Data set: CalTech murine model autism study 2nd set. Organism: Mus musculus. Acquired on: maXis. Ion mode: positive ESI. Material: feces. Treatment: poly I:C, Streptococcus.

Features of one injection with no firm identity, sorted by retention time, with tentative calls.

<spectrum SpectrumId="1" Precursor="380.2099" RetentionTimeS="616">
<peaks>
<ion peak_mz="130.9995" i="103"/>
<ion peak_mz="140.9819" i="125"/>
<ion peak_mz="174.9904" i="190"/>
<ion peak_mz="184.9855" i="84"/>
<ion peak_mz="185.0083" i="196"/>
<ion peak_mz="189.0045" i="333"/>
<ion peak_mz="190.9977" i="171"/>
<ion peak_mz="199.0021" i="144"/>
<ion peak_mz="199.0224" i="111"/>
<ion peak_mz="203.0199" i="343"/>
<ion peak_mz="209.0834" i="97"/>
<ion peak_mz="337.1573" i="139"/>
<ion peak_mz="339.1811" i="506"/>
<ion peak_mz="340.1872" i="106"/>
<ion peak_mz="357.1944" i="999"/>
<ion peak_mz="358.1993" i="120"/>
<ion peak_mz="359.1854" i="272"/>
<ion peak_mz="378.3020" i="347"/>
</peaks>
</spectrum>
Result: Likely metal adduct ion.

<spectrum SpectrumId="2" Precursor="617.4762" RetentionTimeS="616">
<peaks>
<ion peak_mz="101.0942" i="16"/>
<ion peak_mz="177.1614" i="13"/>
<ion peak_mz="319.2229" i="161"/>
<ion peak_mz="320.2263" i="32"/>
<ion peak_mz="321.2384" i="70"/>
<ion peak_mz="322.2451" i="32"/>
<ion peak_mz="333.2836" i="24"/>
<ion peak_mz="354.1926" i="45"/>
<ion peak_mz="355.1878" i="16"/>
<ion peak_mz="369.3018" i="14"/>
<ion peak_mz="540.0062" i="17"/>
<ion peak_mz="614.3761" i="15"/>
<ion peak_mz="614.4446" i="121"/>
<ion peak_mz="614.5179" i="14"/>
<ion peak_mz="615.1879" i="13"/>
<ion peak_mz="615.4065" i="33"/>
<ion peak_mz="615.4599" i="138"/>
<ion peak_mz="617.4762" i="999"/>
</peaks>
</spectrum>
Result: Tentative composition C36H66NaO6+. This scan alone may not settle the call.

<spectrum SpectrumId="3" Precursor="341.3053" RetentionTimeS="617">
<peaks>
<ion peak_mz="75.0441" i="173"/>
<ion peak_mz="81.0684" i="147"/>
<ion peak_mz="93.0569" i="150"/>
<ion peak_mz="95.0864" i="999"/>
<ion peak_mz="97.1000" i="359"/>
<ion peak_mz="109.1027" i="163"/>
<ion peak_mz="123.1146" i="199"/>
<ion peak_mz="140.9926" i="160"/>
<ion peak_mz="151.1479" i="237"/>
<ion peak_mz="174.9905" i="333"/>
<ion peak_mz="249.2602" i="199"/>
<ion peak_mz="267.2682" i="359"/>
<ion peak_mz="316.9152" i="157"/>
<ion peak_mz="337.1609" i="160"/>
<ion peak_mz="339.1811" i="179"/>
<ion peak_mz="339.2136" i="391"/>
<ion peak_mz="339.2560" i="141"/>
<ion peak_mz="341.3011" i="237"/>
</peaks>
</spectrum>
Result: Tentative composition C21H41O3+. Much of the strong signal is not assigned to this ion.

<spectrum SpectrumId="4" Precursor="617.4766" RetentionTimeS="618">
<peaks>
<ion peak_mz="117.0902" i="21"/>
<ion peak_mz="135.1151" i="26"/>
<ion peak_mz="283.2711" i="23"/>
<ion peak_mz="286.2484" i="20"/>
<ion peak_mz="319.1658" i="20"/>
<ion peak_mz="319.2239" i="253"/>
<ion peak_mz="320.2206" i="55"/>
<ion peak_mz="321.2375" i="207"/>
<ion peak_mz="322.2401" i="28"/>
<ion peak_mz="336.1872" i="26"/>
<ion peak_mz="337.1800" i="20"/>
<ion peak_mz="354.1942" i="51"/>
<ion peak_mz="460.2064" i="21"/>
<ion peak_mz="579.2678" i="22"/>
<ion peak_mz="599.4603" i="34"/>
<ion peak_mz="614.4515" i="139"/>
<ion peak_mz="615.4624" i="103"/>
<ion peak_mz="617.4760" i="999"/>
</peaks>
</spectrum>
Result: Tentative composition C36H66NaO6+. This scan alone may not settle the call.

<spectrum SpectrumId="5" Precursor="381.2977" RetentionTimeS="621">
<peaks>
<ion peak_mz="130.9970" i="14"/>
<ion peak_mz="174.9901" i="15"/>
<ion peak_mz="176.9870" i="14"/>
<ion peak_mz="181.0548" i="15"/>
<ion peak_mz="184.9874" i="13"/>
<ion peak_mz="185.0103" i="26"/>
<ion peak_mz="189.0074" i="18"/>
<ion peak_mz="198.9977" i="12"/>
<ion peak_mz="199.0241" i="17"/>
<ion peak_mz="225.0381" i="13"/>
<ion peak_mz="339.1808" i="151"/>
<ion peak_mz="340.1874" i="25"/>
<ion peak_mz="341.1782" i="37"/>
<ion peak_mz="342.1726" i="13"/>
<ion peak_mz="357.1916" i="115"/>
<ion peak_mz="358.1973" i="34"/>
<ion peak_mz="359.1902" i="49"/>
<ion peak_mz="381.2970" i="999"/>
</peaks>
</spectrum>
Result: Composition C21H42NaO4+; not identified further. Another ion of the same compound would help confirm this.

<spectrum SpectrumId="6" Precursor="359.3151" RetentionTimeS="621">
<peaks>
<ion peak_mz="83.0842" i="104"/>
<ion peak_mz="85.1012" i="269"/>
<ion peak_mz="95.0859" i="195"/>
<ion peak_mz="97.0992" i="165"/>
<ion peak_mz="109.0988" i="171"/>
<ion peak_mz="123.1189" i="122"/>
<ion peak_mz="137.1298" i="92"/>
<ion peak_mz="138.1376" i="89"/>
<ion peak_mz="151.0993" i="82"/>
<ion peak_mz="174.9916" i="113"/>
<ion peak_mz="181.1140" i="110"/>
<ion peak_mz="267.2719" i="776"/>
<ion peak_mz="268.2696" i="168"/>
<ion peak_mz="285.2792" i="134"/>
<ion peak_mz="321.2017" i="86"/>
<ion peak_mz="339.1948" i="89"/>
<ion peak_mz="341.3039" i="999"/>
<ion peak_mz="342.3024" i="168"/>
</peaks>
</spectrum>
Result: Composition C21H43O4+; not identified further. This scan alone may not settle the call.

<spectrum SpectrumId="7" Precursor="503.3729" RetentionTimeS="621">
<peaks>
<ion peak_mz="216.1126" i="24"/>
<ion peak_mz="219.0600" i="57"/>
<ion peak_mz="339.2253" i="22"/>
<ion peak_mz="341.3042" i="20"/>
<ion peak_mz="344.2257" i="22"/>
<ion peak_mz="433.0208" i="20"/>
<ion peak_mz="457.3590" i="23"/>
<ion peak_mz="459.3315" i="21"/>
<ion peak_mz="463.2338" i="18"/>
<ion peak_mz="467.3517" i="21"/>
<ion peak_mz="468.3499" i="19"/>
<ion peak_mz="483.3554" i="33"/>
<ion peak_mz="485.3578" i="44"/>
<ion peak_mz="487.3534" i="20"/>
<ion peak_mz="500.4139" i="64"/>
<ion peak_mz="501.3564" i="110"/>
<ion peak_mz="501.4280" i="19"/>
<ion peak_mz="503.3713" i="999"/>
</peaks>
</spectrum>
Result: Tentative composition C31H51O5+.

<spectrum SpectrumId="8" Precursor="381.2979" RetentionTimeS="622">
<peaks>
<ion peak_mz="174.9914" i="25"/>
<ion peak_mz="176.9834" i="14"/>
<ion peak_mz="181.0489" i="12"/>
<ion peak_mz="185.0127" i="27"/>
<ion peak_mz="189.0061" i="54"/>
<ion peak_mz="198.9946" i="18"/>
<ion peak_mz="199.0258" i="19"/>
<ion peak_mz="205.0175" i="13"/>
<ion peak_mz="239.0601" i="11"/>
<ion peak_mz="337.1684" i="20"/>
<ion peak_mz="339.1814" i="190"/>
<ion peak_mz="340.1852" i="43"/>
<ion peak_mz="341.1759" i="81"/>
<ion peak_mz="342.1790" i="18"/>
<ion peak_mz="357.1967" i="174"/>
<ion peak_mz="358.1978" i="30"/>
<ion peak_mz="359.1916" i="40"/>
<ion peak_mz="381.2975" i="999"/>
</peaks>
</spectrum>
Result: Tentative composition C21H42NaO4+. Another ion of the same compound would help confirm this.

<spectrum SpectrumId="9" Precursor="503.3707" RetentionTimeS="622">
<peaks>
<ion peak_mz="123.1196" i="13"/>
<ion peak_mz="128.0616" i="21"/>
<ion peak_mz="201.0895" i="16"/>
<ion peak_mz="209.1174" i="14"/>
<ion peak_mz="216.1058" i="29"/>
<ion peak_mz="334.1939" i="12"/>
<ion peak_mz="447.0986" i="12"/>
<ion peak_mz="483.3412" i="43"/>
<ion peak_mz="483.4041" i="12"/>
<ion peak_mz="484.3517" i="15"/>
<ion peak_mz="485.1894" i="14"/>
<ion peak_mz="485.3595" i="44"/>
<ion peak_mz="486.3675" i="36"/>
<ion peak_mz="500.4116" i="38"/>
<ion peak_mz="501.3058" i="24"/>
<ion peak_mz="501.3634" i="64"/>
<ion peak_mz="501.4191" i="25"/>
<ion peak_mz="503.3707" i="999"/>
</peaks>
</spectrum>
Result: Tentative composition C31H51O5+. This scan alone may not settle the call.

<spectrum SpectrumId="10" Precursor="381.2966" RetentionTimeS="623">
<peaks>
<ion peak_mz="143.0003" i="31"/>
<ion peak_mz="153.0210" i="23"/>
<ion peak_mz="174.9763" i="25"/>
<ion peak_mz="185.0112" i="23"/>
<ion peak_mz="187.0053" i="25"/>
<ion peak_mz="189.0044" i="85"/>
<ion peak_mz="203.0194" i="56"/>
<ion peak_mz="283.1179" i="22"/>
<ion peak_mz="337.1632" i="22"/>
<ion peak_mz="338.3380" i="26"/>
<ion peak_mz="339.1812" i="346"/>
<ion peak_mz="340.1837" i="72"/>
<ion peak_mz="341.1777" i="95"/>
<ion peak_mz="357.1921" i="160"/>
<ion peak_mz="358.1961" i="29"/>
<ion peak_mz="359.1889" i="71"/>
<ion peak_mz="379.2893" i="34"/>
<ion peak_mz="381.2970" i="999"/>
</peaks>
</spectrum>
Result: Composition C21H42NaO4+; not identified further. Another ion of the same compound would help confirm this.

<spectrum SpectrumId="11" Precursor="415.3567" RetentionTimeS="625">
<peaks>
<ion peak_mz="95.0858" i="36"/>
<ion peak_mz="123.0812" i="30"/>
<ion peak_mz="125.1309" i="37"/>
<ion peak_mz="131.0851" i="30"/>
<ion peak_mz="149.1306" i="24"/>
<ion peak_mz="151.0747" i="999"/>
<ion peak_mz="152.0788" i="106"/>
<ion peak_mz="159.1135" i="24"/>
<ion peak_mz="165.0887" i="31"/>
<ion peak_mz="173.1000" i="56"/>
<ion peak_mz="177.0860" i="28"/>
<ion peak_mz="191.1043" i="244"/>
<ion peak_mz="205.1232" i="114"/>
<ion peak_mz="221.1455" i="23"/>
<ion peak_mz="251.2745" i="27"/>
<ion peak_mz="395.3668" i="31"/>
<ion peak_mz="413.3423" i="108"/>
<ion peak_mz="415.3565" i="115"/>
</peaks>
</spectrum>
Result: Tentative composition C28H47O2+. This scan alone may not settle the call.
Structure candidates for C28H46O2 [M+H]+, most likely first: CC(C)=CCCC(C)CCCC(C)CCCC1(C)CCc2cc(O)c(C)c(C)c2O1: 0.10; CC(=CCCC1(C)CCc2cc(O)c(C)c(C)c2O1)CCCC(C)CCCC(C)C: 0.09; CC(=CCCC(C)CCCC1(C)CCc2cc(O)c(C)c(C)c2O1)CCCC(C)C: 0.07; CC(=CCCC(C)CCCC1(C)CCc2c(C)c(O)cc(C)c2O1)CCCC(C)C: 0.06; CC(C)=CCCC(C)CCCC(C)CCCC1(C)CCc2c(C)c(O)cc(C)c2O1: 0.05; something else: 0.63
Assigned peaks: 151.0747 = C9H11O2+; 415.3565 = C28H47O2+ precursor

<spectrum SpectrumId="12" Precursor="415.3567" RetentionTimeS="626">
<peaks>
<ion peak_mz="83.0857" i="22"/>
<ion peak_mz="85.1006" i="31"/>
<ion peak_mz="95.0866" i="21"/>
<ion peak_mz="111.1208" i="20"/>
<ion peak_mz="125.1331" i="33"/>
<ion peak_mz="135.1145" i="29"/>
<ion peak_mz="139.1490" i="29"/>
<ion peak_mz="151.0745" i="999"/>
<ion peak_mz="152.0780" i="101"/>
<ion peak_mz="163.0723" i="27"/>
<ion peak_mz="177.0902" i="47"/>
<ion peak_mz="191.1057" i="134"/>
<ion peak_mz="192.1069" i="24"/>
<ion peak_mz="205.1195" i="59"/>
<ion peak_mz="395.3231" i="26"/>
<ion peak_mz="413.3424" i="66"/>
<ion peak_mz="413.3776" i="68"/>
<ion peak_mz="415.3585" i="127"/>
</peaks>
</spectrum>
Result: Tentative composition C28H47O2+. Likely class: Prenol lipids.
Structure candidates for C28H46O2 [M+H]+, most likely first: CC(C)=CCCC(C)CCCC(C)CCCC1(C)CCc2cc(O)c(C)c(C)c2O1: 0.28; CC(C)=CCCC(C)CCCC(C)CCCC1(C)CCc2c(C)c(O)cc(C)c2O1: 0.13; something else: 0.59
Assigned peaks: 151.0745 = C9H11O2+; 177.0902 = C11H13O2+; 191.1057 = C12H15O2+; 415.3585 = C28H47O2+ precursor

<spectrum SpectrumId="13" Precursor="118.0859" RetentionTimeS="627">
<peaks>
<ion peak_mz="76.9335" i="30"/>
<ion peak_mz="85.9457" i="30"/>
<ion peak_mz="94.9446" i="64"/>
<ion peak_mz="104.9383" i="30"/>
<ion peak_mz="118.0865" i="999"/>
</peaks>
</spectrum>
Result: Composition C5H12NO2+; not identified further.

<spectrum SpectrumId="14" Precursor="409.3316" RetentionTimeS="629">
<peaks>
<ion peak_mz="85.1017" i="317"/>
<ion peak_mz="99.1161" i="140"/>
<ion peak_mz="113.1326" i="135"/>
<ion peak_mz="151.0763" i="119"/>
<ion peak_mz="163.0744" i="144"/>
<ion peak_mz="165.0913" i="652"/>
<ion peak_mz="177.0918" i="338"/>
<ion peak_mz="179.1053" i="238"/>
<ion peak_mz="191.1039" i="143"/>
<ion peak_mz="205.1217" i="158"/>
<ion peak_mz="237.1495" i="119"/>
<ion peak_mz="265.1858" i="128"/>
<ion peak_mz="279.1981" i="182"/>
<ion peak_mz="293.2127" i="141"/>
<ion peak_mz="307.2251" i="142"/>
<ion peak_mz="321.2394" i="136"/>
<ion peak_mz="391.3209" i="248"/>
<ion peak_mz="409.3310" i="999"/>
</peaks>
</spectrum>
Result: Tentative composition C25H45O4+. This scan alone may not settle the call.

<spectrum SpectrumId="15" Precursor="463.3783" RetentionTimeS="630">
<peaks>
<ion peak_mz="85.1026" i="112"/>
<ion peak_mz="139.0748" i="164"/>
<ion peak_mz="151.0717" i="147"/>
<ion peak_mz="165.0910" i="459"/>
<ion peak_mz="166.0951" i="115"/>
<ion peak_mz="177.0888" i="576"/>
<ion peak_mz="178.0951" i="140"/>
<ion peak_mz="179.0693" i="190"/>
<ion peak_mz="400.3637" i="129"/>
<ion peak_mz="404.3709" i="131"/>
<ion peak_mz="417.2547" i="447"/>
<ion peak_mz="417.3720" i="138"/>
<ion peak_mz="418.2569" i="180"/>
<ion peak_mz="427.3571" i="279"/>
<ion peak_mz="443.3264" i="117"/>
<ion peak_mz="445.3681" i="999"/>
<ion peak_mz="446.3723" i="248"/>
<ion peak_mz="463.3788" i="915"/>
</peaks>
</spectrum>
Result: Composition C29H51O4+; not identified further.

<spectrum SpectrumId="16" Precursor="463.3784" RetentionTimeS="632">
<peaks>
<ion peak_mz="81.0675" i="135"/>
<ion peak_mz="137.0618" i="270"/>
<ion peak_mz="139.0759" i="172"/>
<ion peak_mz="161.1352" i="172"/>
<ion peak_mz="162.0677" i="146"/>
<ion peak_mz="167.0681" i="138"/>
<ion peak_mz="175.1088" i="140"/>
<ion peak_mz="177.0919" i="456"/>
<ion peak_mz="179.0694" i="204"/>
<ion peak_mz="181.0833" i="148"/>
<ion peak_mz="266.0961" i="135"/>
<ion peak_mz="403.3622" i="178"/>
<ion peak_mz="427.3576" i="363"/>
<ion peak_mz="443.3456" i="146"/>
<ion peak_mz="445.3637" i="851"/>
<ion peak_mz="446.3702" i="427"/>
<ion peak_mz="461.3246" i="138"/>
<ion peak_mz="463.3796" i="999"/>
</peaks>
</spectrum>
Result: Tentative composition C29H51O4+.

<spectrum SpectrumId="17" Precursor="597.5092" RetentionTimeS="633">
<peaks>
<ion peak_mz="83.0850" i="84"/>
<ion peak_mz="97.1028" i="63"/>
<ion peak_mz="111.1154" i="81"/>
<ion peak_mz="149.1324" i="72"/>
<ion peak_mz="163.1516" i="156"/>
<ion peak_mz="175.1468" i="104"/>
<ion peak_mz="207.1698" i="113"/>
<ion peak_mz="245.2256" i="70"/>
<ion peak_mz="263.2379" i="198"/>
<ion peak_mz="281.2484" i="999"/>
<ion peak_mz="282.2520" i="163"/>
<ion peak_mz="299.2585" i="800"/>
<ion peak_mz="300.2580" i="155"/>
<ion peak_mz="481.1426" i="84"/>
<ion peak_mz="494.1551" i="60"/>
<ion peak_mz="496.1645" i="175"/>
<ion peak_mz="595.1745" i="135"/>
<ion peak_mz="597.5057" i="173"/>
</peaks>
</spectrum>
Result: Tentative composition C36H69O6+.

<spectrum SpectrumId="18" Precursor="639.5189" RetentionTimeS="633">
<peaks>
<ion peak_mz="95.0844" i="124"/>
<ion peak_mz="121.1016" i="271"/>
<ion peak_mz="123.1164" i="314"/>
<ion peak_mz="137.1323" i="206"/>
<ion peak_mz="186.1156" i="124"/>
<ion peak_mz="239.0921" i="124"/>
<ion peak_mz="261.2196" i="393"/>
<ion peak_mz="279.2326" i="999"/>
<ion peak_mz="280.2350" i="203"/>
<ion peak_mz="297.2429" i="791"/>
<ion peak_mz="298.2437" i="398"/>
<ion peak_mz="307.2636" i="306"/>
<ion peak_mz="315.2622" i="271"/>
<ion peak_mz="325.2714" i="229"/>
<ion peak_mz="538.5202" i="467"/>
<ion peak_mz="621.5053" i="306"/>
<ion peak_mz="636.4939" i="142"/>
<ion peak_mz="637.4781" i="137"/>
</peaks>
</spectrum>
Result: Tentative composition C38H71O7+.
Assigned peaks: 121.1016 = C9H13+; 123.1164 = C9H15+; 137.1323 = C10H17+; 279.2326 = C18H31O2+; 297.2429 = C18H33O3+; 307.2636 = C20H35O2+; 621.5053 = C38H69O6+ (loss of H2O)

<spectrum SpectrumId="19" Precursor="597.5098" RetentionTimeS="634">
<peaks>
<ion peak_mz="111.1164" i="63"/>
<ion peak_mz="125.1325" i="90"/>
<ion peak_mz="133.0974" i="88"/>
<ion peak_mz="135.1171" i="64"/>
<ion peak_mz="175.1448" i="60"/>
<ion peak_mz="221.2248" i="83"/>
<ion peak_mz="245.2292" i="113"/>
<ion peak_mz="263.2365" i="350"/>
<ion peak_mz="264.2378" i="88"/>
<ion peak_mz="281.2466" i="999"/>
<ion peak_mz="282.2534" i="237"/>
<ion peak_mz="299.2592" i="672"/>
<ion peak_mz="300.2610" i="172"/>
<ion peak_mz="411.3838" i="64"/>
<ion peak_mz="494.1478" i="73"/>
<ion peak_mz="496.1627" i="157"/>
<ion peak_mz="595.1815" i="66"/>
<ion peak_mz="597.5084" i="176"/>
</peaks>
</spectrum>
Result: Tentative composition C36H69O6+.

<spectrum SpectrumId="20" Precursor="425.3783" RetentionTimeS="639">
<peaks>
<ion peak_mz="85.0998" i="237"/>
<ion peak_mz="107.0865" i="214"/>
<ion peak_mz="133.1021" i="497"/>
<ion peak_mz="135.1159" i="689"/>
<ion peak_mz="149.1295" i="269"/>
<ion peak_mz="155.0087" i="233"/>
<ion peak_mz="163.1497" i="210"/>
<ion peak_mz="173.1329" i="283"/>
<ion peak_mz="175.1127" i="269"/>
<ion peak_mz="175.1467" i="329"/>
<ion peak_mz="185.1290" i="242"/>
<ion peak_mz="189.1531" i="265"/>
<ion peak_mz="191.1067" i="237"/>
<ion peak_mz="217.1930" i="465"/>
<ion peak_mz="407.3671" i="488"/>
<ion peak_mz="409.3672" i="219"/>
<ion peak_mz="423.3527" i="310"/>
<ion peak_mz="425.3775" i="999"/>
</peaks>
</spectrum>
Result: Tentative composition C30H49O+. Much of the strong signal is not assigned to this ion.

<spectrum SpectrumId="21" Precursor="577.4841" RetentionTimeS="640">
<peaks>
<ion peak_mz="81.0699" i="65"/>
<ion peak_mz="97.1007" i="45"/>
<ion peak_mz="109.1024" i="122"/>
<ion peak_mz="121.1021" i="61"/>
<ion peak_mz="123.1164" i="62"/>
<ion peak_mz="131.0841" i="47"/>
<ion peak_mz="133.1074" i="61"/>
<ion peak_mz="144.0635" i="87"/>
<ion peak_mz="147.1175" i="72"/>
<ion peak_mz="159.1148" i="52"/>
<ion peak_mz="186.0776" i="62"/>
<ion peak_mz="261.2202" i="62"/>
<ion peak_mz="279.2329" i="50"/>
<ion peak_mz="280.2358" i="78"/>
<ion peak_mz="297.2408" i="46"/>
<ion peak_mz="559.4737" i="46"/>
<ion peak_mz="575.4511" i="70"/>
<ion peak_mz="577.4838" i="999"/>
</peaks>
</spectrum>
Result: Tentative composition C36H65O5+. This scan alone may not settle the call.

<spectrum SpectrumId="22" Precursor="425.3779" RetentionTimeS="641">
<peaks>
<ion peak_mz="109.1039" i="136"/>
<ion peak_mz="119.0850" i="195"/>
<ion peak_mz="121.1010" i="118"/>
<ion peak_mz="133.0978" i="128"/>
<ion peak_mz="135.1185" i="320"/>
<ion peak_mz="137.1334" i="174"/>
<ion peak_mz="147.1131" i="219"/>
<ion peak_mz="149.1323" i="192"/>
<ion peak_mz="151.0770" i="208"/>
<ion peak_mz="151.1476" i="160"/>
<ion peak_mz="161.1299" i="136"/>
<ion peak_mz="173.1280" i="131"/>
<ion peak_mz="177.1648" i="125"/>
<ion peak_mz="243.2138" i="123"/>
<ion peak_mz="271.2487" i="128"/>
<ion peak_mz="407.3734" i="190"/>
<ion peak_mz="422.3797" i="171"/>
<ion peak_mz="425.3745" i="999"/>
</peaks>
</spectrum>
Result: By mass alone: 173.1280 C8H17N2O2+, 151.1476 C11H19+, 149.1323 C11H17+, 147.1131 C6H15N2O2+, 121.1010 C9H13+, 119.0850 C9H11+.

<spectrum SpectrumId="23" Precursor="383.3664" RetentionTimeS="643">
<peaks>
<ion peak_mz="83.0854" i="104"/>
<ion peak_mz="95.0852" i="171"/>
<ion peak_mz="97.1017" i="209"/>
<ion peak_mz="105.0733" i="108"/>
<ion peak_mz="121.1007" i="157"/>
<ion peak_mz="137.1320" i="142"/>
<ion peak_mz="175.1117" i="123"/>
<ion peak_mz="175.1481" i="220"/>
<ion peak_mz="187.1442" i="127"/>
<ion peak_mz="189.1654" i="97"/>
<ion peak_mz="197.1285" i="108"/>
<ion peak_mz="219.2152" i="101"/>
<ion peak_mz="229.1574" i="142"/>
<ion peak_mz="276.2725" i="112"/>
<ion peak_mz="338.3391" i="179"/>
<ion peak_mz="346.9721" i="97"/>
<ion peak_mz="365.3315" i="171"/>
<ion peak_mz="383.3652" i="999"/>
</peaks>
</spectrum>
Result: Tentative composition C28H47+. This scan alone may not settle the call.

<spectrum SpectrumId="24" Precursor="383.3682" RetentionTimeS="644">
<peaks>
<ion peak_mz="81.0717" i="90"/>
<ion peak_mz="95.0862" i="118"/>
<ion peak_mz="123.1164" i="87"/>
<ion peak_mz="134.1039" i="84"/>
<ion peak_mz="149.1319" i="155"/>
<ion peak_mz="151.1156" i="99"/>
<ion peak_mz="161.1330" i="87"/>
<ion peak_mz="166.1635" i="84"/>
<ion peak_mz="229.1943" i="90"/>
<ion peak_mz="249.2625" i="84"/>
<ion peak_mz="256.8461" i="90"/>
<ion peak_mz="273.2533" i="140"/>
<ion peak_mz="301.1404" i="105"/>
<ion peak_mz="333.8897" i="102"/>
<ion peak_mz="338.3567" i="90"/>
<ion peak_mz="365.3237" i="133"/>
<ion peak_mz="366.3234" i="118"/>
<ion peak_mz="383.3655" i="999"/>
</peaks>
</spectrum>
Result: Tentative composition C28H47+. This scan alone may not settle the call.

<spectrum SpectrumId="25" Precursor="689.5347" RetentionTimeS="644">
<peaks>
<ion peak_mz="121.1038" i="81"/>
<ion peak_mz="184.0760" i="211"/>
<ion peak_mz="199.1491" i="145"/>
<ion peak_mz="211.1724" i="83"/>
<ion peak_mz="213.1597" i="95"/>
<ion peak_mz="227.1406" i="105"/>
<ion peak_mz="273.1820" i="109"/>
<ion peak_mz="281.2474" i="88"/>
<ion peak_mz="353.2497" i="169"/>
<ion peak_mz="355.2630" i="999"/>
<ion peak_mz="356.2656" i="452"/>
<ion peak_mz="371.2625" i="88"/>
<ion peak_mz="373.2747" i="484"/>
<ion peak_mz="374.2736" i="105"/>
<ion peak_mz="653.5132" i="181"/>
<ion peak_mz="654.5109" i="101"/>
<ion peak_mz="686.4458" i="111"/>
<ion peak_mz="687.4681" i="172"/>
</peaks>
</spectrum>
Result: Tentative composition C42H73O7+. This scan alone may not settle the call.
